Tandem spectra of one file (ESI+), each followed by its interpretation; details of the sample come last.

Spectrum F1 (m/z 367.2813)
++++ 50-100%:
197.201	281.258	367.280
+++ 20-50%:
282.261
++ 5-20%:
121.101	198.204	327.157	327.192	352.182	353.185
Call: By mass alone: 121.101 C9H13+. No formula scored well. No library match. Eluted at 9.6 min.

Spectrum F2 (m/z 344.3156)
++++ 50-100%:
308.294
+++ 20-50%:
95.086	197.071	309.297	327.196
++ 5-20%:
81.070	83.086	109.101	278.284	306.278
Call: By mass alone: 109.101 C8H13+, 95.086 C7H11+, 83.086 C6H11+, 81.070 C6H9+. No formula scored well. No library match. Eluted at 9.7 min.

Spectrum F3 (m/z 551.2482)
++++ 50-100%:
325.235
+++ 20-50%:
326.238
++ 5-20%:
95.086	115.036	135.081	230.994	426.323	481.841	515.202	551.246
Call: By mass alone: 95.086 C7H11+. No formula scored well. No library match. Eluted at 9.7 min.

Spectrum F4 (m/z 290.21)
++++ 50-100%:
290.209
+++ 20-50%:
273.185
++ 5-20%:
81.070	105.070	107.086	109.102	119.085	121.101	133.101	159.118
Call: By mass alone: 133.101 C10H13+, 121.101 C9H13+, 119.085 C9H11+, 109.102 C8H13+, 107.086 C8H11+, 105.070 C8H9+, 81.070 C6H9+. No formula scored well. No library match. Eluted at 9.8 min.

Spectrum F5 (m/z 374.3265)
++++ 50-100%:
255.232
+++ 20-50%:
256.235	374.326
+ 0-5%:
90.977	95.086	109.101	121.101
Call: No formula scored well. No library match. Eluted at 9.8 min.

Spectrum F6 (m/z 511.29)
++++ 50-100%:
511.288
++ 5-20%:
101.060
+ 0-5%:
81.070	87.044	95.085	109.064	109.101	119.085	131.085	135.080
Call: By mass alone: 131.085 C10H11+, 119.085 C9H11+, 109.101 C8H13+, 95.085 C7H11+, 87.044 C4H7O2+, 81.070 C6H9+. No formula scored well. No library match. Eluted at 9.9 min.

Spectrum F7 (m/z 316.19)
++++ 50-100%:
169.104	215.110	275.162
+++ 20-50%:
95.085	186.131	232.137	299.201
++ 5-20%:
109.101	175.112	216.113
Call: By mass alone: 109.101 C8H13+, 95.085 C7H11+. No formula scored well. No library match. Eluted at 9.9 min.

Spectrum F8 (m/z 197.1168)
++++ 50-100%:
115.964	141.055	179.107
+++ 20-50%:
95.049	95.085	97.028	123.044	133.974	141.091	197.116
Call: By mass alone: 141.091 C8H13O2+, 95.085 C7H11+. No formula scored well. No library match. Eluted at 9.9 min.

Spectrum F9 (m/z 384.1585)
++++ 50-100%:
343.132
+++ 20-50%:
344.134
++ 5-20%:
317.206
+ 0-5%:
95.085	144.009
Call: No formula scored well. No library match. Eluted at 10.3 min.

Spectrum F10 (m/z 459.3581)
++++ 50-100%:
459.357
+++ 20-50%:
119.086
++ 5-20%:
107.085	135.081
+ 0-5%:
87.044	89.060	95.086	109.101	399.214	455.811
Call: By mass alone: 135.081 C9H11O+, 119.086 C9H11+, 109.101 C8H13+, 107.085 C8H11+, 95.086 C7H11+, 89.060 C4H9O2+, 87.044 C4H7O2+. No formula scored well. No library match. Eluted at 10.3 min.

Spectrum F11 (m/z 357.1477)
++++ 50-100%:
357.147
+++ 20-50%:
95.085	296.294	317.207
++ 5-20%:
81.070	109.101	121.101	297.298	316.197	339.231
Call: By mass alone: 121.101 C9H13+, 109.101 C8H13+, 95.085 C7H11+, 81.070 C6H9+. No formula scored well. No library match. Eluted at 10.3 min.

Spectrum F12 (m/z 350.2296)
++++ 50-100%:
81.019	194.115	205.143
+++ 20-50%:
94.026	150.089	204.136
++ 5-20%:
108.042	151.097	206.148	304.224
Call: No formula scored well. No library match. Eluted at 10.5 min.

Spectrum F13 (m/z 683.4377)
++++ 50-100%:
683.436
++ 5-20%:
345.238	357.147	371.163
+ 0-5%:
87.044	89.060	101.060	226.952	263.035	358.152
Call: By mass alone: 89.060 C4H9O2+, 87.044 C4H7O2+. No formula scored well. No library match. Eluted at 10.6 min.

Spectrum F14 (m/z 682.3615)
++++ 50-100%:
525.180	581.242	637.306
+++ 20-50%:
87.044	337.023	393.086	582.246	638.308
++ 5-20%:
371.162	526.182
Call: By mass alone: 87.044 C4H7O2+. No formula scored well. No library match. Eluted at 11.0 min.

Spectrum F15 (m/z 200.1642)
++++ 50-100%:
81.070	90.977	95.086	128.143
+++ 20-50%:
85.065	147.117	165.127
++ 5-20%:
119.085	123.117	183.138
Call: By mass alone: 128.143 C8H18N+, 123.117 C9H15+, 95.086 C7H11+, 81.070 C6H9+. No formula scored well. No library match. Eluted at 11.1 min.

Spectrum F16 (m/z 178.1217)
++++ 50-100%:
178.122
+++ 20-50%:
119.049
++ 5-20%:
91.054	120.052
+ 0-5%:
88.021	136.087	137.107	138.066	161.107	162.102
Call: By mass alone: 137.107 C8H13N2+, 91.054 C7H7+. Commonly read as 91.054 (benzyl or tropylium), though other structures fit. No formula scored well. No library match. Eluted at 11.2 min.

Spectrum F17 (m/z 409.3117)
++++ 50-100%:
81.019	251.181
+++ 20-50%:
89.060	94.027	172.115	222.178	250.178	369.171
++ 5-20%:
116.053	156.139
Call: By mass alone: 156.139 C9H18NO+, 89.060 C4H9O2+. Commonly read as 89.060 (polyethylene glycol unit), though other structures fit. No formula scored well. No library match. Eluted at 11.4 min.

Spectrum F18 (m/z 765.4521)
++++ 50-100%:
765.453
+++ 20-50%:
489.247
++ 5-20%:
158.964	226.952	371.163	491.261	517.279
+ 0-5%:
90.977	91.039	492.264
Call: By mass alone: 91.039 C3H7O3+. No formula scored well. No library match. Eluted at 11.5 min.

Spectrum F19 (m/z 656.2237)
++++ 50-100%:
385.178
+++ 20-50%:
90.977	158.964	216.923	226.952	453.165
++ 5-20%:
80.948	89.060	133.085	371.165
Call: By mass alone: 89.060 C4H9O2+. No formula scored well. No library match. Eluted at 11.5 min.

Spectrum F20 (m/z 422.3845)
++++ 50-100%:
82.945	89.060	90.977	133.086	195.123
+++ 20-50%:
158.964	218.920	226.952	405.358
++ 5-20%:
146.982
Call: By mass alone: 89.060 C4H9O2+. Commonly read as 89.060 (polyethylene glycol unit), though other structures fit. No formula scored well. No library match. Eluted at 11.6 min.

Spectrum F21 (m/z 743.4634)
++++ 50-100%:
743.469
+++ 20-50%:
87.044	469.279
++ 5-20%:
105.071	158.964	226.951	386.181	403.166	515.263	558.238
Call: By mass alone: 87.044 C4H7O2+. No formula scored well. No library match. Eluted at 12.1 min.

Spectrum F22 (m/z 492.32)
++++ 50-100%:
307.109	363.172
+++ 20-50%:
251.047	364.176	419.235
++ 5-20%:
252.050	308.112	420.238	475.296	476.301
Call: No formula scored well. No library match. Eluted at 12.7 min.

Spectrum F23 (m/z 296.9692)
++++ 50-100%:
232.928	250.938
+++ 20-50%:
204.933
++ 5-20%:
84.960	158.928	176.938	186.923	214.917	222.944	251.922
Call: Reads as inorganic or metal-containing ion. Eluted at 13.1 min.

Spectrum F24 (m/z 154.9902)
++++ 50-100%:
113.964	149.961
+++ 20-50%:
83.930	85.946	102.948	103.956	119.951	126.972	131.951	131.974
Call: Reads as inorganic or metal-containing ion. Eluted at 15.0 min.

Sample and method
Source given for the study: environmental samples
MS platform: Q Exactive
Preparation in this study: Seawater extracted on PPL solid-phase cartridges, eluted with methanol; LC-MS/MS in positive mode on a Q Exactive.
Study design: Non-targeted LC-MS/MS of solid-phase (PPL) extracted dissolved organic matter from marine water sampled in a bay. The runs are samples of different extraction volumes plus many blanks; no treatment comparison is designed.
Method: positive mode
Extract: PPL solid-phase extraction
Material: seawater dissolved organic matter
Data set: Marine DOM Hawaii K-Bay Survey
